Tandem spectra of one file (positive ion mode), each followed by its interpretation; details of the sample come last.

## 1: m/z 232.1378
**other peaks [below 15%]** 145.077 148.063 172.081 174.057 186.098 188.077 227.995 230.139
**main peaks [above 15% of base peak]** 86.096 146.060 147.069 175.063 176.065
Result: Probably not a sample metabolite as such: calcium adduct ion, CaC13H22N+. A better scan would help confirm this. Elutes at 3.6 min.

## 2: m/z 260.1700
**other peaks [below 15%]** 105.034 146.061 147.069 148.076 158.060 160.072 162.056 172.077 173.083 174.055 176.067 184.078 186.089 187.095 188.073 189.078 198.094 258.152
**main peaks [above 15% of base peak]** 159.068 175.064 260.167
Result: Probably not a sample metabolite as such: calcium adduct ion, CaC15H26N+. Elutes at 3.7 min.

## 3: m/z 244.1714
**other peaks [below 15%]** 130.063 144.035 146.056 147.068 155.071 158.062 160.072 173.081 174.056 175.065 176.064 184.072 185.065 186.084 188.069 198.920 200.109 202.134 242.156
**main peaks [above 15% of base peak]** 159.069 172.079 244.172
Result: Ion C16H22NO+, likely [M+H]+ of C16H21NO; structure open. Elutes at 3.7 min.

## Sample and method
Organism or sample type: Pseudomonas aeruginosa
Instrument: microTOF LC
Genotype: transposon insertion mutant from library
Strain: PA14
Extract: ethyl acetate/methanol
Project: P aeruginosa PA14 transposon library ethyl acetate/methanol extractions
